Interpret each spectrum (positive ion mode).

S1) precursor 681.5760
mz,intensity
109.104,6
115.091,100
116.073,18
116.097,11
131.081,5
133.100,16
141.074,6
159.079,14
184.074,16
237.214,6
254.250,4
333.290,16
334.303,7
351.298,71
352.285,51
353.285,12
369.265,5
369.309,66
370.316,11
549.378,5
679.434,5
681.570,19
Ion formula probably C40H77N2O6+. A better scan would help confirm this. It comes off at 416 s.

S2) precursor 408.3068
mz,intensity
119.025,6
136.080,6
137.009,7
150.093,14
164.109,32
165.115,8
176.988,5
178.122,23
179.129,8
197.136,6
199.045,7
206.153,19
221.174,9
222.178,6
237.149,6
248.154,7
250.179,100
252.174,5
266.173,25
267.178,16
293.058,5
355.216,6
Small ions: 164.109 C10H14NO+, 150.093 C9H12NO+. No confident formula. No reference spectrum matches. It comes off at 458 s.

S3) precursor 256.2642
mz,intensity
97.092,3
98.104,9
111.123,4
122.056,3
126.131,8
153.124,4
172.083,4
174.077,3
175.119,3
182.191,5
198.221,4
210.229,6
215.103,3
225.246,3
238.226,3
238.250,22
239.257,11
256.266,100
Ion formula probably C16H34NO+. A better scan would help confirm this. It comes off at 479 s.

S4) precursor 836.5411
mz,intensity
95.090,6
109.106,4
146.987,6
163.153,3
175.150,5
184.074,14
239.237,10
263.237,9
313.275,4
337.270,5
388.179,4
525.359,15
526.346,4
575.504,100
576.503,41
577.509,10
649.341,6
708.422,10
Assigned ions: 576.503 C36H66NO4+, 575.504 C37H67O4+. Likely formula C46H78NO10P ([M+H]+, ion C46H79NO10P+). Confidence 0.82. It comes off at 480 s.

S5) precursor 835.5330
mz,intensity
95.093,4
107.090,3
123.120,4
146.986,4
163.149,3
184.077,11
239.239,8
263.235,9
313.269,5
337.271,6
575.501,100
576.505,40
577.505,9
Tentatively the lipid PI 34:2 (C43H79O13P, [M+H]+). Confidence 0.61. It comes off at 486 s.

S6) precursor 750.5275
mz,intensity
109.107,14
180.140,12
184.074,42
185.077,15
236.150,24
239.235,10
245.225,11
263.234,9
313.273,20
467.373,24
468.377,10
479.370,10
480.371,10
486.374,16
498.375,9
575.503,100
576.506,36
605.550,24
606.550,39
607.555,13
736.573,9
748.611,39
Main product ions: 606.550 C38H72NO4+, 467.373 C28H51O5+, 236.150 C10H22NO5+, 184.074 C5H15NO4P+. Ion formula probably C39H77NO10P+. Class: Glycerophospholipids. Confidence 0.75. It comes off at 513 s.

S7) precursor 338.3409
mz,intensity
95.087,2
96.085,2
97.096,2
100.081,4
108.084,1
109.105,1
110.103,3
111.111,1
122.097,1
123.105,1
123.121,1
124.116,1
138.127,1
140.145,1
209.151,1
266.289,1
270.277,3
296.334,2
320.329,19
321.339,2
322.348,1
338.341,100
Ion formula probably C22H44NO+. This spectrum alone may not be enough to confirm it. It comes off at 544 s.

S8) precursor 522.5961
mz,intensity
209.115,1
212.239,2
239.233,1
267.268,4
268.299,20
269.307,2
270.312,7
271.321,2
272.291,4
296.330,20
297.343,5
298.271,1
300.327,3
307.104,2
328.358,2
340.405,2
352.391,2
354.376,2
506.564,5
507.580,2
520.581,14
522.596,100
Composition C36H76N+; not identified further. A better scan would help confirm this. It comes off at 551 s.

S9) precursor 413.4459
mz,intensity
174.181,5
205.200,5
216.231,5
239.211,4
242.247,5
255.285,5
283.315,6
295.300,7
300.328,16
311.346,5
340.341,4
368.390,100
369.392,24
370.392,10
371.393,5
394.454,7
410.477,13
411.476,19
Losses from the precursor: C2H7N to 368.390. Formula candidates: C26H57N2O+, score 0.19. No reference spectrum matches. It comes off at 584 s.

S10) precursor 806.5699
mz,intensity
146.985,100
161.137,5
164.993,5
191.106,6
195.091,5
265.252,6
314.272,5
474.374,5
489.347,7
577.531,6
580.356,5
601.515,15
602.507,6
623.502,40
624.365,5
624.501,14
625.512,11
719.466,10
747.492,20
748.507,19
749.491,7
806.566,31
Main product ions: 719.466 C41H68O8P+, 624.365 C33H55NO8P+, 577.531 C34H74O4P+, 474.374 C26H53NO4P+, 265.252 C18H33O+, 146.985 C4H4O4P+. Likely the lipid PC 38:6 (C46H80NO8P, [M+H]+). Confidence 0.75. It comes off at 586 s.

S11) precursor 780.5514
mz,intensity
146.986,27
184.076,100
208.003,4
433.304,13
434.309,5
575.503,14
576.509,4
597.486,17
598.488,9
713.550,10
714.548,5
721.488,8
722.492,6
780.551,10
Ion formula probably C42H80NNaO8P+. Class: Glycerophospholipids. Confidence 0.62. It comes off at 597 s.

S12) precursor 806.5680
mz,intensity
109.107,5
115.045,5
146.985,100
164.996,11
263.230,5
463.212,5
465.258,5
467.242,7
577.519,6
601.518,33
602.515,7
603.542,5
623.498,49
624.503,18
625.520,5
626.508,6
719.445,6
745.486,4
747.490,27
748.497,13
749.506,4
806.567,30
Assigned ions: 748.497 C40H72NNaO8P+, 146.985 C4H4O4P+. Ion formula probably C44H82NNaO8P+. Class: Glycerophospholipids. Confidence 0.74. It comes off at 633 s.

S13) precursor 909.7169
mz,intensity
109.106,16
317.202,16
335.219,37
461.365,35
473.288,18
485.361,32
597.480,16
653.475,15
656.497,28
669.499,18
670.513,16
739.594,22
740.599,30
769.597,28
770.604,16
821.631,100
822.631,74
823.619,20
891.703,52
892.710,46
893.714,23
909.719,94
Peaks explained: 891.703 C55H96NaO7+, 821.631 C50H86NaO7+, 485.361 C29H50NaO4+, 335.219 C18H32NaO4+. Ion formula probably C55H98NaO8+. It comes off at 688 s.

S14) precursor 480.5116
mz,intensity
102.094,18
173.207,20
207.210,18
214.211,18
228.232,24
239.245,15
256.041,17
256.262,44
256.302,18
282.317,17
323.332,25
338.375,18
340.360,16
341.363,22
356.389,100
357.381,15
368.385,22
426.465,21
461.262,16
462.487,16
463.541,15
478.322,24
Peaks explained: 356.389 C23H50NO+, 323.332 C22H43O+. Ion formula probably C32H66NO+. It comes off at 694 s.

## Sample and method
Mass spectrometer: impact
Study design: Extracts of Trachymyrmex septentrionalis fungus garden and ants (adults, and treated groups) colonized or treated with three Trichoderma strains, compared with PBS control. The design aims to profile metabolites produced by Trichoderma in fungus gardens.
Run details: run type: blank
Project: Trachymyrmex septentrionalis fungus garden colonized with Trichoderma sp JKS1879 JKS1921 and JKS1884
Tags: Fungus garden, Trichoderma
